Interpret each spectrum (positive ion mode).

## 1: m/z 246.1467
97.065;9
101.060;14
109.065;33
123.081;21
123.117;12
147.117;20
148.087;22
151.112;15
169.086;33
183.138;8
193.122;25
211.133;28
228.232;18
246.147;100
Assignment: Tentative composition C13H21NNaO2+. Confidence 0.75. Retention time: 495 s.
Peak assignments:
- m/z 97.065 C6H9O+
- m/z 101.060 C5H9O2+
- m/z 109.065 C7H9O+
- m/z 123.117 C9H15+
- m/z 147.117 C11H15+ loss of C2H6NNaO2
- m/z 151.112 C10H15O+ loss of C3H6NNaO
- m/z 183.138 C11H19O2+ loss of C2H2NNa
- m/z 193.122 C12H17O2+ loss of CH4NNa
- m/z 246.147 C13H21NNaO2+ precursor

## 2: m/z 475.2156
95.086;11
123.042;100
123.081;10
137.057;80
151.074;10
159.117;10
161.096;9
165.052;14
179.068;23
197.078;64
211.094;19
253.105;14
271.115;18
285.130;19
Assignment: Ranked ion formulas (unconfirmed): C20H36NaO11+ (89% of fragment height). Fragments with one fitting formula: 159.117 C12H15+, 95.086 C7H11+. Retention time: 468 s.

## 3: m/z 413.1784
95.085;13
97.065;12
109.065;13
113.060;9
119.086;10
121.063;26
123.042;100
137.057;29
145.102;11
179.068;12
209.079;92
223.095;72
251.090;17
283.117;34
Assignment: Ion C18H30NaO9+, likely [M+Na]+ of C18H30O9; structure open. Confidence 0.73. Retention time: 454 s.
Peak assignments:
- m/z 95.085 C7H11+
- m/z 97.065 C6H9O+
- m/z 109.065 C7H9O+
- m/z 113.060 C6H9O2+
- m/z 119.086 C9H11+
- m/z 121.063 C6H10NaO+
- m/z 123.042 C5H8NaO2+
- m/z 137.057 C6H10NaO2+
- m/z 145.102 C11H13+
- m/z 179.068 C8H12NaO3+
- m/z 209.079 C9H14NaO4+
- m/z 223.095 C10H16NaO4+
- m/z 251.090 C11H16NaO5+

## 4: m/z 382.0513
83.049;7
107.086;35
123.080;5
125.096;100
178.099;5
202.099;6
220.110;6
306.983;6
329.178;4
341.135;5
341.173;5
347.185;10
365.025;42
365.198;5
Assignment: Ranked ion formulas (unconfirmed): C17H17ClNO5S+ (74% of fragment height). Losses from the precursor: NH3 to 365.025. Fragments with one fitting formula: 125.096 C8H13O+, 107.086 C8H11+, 83.049 C5H7O+. Retention time: 505 s.

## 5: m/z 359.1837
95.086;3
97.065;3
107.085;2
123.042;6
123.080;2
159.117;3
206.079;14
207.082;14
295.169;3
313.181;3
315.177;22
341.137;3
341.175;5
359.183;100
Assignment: Tentative composition C19H28NaO5+. This spectrum alone may not be enough to confirm it. Retention time: 450 s.

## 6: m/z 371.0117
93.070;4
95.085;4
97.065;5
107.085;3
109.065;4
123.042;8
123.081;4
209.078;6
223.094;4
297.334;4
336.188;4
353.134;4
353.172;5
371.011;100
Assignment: Fragments with one fitting formula: 109.065 C7H9O+, 107.085 C8H11+, 97.065 C6H9O+, 95.085 C7H11+, 93.070 C7H9+. Retention time: 461 s.

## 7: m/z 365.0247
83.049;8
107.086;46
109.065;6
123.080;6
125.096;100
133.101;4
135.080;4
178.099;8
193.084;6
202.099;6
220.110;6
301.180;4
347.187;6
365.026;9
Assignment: Ranked ion formulas (unconfirmed): C14H14BrN4O3+ (78% of fragment height); C17H14ClO5S+ (70% of fragment height). Fragments with one fitting formula: 125.096 C8H13O+, 109.065 C7H9O+, 107.086 C8H11+, 83.049 C5H7O+. Retention time: 505 s.

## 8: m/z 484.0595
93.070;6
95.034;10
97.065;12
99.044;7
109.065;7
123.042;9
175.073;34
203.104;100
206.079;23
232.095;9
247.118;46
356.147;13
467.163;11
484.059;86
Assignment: Fragments with one fitting formula: 109.065 C7H9O+, 99.044 C5H7O2+, 97.065 C6H9O+, 93.070 C7H9+. Retention time: 495 s.

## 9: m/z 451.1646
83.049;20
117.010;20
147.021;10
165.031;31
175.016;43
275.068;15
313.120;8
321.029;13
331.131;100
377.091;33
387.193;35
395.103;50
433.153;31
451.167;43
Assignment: Ranked ion formulas (unconfirmed): C19H33O8P2+ (100% of fragment height); C24H29NaO5P+ (100% of fragment height). The first would be C19H32O8P2 as [M+H]+. Under C19H33O8P2+: assigned ions: 433.153 C19H31O7P2+, 395.103 C15H25O8P2+, 377.091 C15H23O7P2+, 321.029 C11H15O7P2+, 313.120 C15H22O5P+, 175.016 C6H8O4P+, 165.031 C5H10O4P+, 147.021 C5H8O3P+, 83.049 C5H7O+. Losses from the precursor: H2O to 433.153, C4H8 to 395.103. Retention time: 505 s.

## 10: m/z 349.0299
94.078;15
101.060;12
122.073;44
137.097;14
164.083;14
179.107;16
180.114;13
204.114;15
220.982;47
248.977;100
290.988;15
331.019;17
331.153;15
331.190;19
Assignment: Ranked ion formulas (unconfirmed): C17H14ClO4S+ (69% of fragment height). Losses from the precursor: H2O to 331.019. Fragments with one fitting formula: 137.097 C9H13O+, 101.060 C5H9O2+. Retention time: 460 s.

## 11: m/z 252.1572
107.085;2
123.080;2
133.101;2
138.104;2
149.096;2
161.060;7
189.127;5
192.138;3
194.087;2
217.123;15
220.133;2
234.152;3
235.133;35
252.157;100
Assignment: Ion formula C12H23NNaO3+; adduct and structure open. Another ion of the same compound would help confirm this. Retention time: 447 s.

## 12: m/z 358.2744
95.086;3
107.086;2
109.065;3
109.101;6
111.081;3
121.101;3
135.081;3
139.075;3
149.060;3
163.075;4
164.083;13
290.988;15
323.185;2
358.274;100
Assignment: Fragments with one fitting formula: 135.081 C9H11O+, 121.101 C9H13+, 111.081 C7H11O+, 109.101 C8H13+, 109.065 C7H9O+, 107.086 C8H11+, 95.086 C7H11+. Retention time: 499 s.

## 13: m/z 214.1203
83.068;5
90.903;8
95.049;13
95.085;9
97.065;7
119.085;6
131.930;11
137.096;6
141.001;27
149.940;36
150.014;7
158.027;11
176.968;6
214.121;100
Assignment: Ion formula C12H17NNaO+; adduct and structure open. Another ion of the same compound would help confirm this. Retention time: 470 s.

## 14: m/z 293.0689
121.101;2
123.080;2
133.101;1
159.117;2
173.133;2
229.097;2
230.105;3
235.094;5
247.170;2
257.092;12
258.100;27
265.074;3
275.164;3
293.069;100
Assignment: Ranked ion formulas (unconfirmed): C14H14ClN2O3+ (59% of fragment height). Losses from the precursor: CO to 265.074, HCl to 257.092. Fragments with one fitting formula: 133.101 C10H13+, 121.101 C9H13+. Retention time: 509 s.

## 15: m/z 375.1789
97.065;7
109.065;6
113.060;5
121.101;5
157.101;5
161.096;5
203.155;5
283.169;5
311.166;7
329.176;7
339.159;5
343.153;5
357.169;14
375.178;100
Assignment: Losses from the precursor: H2O to 357.169, CH4O to 343.153, 2 H2O to 339.159. Fragments with one fitting formula: 157.101 C12H13+, 121.101 C9H13+, 113.060 C6H9O2+, 109.065 C7H9O+, 97.065 C6H9O+. Retention time: 455 s.

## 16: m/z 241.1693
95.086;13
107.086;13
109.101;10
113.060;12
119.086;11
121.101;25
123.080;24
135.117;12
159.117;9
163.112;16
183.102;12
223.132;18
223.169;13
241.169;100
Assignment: Fragments with one fitting formula: 159.117 C12H15+, 135.117 C10H15+, 121.101 C9H13+, 119.086 C9H11+, 109.101 C8H13+, 107.086 C8H11+, 95.086 C7H11+. Retention time: 515 s.

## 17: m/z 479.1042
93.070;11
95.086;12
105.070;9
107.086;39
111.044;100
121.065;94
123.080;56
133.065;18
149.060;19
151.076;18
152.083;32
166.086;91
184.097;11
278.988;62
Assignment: Ranked ion formulas (unconfirmed): C19H19N4O11+ (97% of fragment height). Fragments with one fitting formula: 166.086 C9H12NO2+, 151.076 C9H11O2+, 121.065 C8H9O+, 111.044 C6H7O2+, 107.086 C8H11+, 105.070 C8H9+, 95.086 C7H11+, 93.070 C7H9+. Retention time: 504 s.

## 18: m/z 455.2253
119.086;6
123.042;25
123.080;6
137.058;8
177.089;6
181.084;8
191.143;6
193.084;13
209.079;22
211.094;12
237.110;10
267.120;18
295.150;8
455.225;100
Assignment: Ion C21H36NaO9+, likely [M+Na]+ of C21H36O9; structure open. Confidence 0.87. Retention time: 473 s.
Peak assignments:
- m/z 119.086 C9H11+
- m/z 123.042 C5H8NaO2+
- m/z 137.058 C6H10NaO2+
- m/z 177.089 C9H14NaO2+
- m/z 181.084 C8H14NaO3+
- m/z 191.143 C13H19O+
- m/z 193.084 C9H14NaO3+
- m/z 209.079 C9H14NaO4+
- m/z 211.094 C9H16NaO4+
- m/z 237.110 C11H18NaO4+
- m/z 267.120 C12H20NaO5+
- m/z 455.225 C21H36NaO9+ precursor

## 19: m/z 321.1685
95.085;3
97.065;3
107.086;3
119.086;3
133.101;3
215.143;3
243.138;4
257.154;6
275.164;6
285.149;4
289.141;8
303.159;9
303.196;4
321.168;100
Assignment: Losses from the precursor: H2O to 303.159. Fragments with one fitting formula: 133.101 C10H13+, 119.086 C9H11+, 107.086 C8H11+, 97.065 C6H9O+, 95.085 C7H11+. Retention time: 459 s.

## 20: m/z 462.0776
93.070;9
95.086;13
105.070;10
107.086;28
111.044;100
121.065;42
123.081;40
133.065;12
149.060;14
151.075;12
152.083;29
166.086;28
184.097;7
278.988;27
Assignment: Ranked ion formulas (unconfirmed): C15H22NNaO12P+ (100% of fragment height). Fragments with one fitting formula: 166.086 C9H12NO2+, 121.065 C8H9O+, 111.044 C6H7O2+, 107.086 C8H11+, 105.070 C8H9+, 95.086 C7H11+, 93.070 C7H9+. Retention time: 502 s.

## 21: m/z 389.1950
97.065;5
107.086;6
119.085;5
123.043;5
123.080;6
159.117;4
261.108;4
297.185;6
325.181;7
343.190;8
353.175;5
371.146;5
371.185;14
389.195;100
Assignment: Ion C22H29O6+, likely [M+H]+ of C22H28O6; structure open. This scan alone may not settle the call. Confidence 0.76. Retention time: 454 s.
Candidates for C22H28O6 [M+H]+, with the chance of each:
- CC12CCC(=O)C=C1CCC1C2C(=O)CC2(C)C1CCC21OC(=O)C(O)C1O, p=0.06
- COC1=CC(C)C2CC3OC(=O)C=C4C(C)C5OCOC5C(C43C)C2(C)C1=O, p=0.06
- not listed, p=0.88
Peak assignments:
- m/z 97.065 C6H9O+
- m/z 107.086 C8H11+
- m/z 119.085 C9H11+
- m/z 159.117 C12H15+
- m/z 297.185 C20H25O2+ loss of C2H4O4
- m/z 343.190 C21H27O4+ loss of CH2O2
- m/z 353.175 C22H25O4+ loss of 2 H2O
- m/z 371.185 C22H27O5+ loss of H2O
- m/z 389.195 C22H29O6+ precursor

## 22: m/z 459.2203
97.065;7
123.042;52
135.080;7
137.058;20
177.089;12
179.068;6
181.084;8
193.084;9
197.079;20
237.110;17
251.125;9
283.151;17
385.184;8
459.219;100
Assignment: Tentative composition C20H36NaO10+. Another ion of the same compound would help confirm this. Confidence 0.80. Retention time: 462 s.
Peak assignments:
- m/z 97.065 C6H9O+
- m/z 123.042 C5H8NaO2+
- m/z 135.080 C9H11O+
- m/z 137.058 C6H10NaO2+
- m/z 177.089 C9H14NaO2+
- m/z 179.068 C8H12NaO3+
- m/z 181.084 C8H14NaO3+
- m/z 193.084 C9H14NaO3+
- m/z 197.079 C8H14NaO4+
- m/z 237.110 C11H18NaO4+
- m/z 251.125 C12H20NaO4+
- m/z 385.184 C17H30NaO8+ loss of C3H6O2
- m/z 459.219 C20H36NaO10+ precursor

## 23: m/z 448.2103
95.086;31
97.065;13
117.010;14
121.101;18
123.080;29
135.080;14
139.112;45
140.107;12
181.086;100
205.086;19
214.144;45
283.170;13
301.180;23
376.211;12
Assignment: Ranked ion formulas (unconfirmed): C20H35NO8P+ (96% of fragment height). The first would be C20H34NO8P as [M+H]+. Under C20H35NO8P+: fragment formulas: 301.180 C19H25O3+, 283.170 C19H23O2+, 214.144 C11H20NO3+, 205.086 C12H13O3+, 181.086 C10H13O3+, 140.107 C8H14NO+, 139.112 C9H15O+, 135.080 C9H11O+, 121.101 C9H13+, 97.065 C6H9O+, 95.086 C7H11+. Retention time: 450 s.

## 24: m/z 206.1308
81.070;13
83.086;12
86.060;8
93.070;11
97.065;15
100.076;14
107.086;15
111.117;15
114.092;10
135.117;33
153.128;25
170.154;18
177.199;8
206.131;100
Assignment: Tentative composition C10H21ClNO+. Confidence 0.80. Retention time: 515 s.
Peak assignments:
- m/z 81.070 C6H9+
- m/z 83.086 C6H11+
- m/z 86.060 C4H8NO+
- m/z 93.070 C7H9+
- m/z 97.065 C6H9O+
- m/z 100.076 C5H10NO+
- m/z 107.086 C8H11+ loss of C2H10ClNO
- m/z 111.117 C8H15+ loss of C2H6ClNO
- m/z 114.092 C6H12NO+ loss of C4H9Cl
- m/z 170.154 C10H20NO+ loss of HCl
- m/z 206.131 C10H21ClNO+ precursor

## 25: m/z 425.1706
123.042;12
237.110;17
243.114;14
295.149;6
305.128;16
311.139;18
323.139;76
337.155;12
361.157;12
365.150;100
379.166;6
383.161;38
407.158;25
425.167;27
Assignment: Ion C23H25N2O6+, likely [M+H]+ of C23H24N2O6; structure open. This scan alone may not settle the call. Confidence 0.79. Retention time: 469 s.
Peak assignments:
- m/z 243.114 C14H15N2O2+
- m/z 305.128 C19H17N2O2+
- m/z 311.139 C18H19N2O3+
- m/z 323.139 C19H19N2O3+
- m/z 337.155 C20H21N2O3+ loss of C3H4O3
- m/z 365.150 C21H21N2O4+ loss of C2H4O2
- m/z 379.166 C22H23N2O4+ loss of CH2O2
- m/z 383.161 C21H23N2O5+ loss of C2H2O
- m/z 425.167 C23H25N2O6+ precursor

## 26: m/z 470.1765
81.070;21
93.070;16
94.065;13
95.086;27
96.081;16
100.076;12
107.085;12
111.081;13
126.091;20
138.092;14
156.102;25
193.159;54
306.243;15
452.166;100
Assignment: Ranked ion formulas (unconfirmed): C32H24NO3+ (95% of fragment height); C20H28N3O10+ (92% of fragment height); C22H33NO6PS+ (96% of fragment height). Losses from the precursor: H2O to 452.166. Fragments with one fitting formula: 156.102 C8H14NO2+, 138.092 C8H12NO+, 126.091 C7H12NO+, 111.081 C7H11O+, 107.085 C8H11+, 100.076 C5H10NO+, 96.081 C6H10N+, 95.086 C7H11+, 94.065 C6H8N+, 93.070 C7H9+, 81.070 C6H9+. Retention time: 506 s.

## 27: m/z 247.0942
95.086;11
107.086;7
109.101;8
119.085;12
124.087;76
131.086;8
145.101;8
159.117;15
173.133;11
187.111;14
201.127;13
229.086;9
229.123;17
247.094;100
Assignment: Ion C12H16NaO4+, likely [M+Na]+ of C12H16O4; structure open. Confidence 0.85. Retention time: 486 s.
Peak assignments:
- m/z 95.086 C7H11+
- m/z 107.086 C8H11+
- m/z 109.101 C8H13+
- m/z 119.085 C9H11+
- m/z 131.086 C10H11+
- m/z 145.101 C11H13+
- m/z 247.094 C12H16NaO4+ precursor

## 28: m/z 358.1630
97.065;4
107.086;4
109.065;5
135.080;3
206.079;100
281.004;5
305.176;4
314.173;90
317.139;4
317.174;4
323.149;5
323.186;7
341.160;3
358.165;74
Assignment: Losses from the precursor: CO2 to 314.173. Fragments with one fitting formula: 109.065 C7H9O+. Retention time: 451 s.

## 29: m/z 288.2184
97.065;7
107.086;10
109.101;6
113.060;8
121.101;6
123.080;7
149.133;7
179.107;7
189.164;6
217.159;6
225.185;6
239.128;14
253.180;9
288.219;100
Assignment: Fragments with one fitting formula: 113.060 C6H9O2+, 109.101 C8H13+, 97.065 C6H9O+. Retention time: 487 s.

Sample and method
Source given for the study: environmental samples
Acquired on: Q Exactive
This injection: extract: PPL solid-phase extraction, methanol eluate; time: initial; material: seawater dissolved organic matter extract; setting: dark incubation experiment
Study: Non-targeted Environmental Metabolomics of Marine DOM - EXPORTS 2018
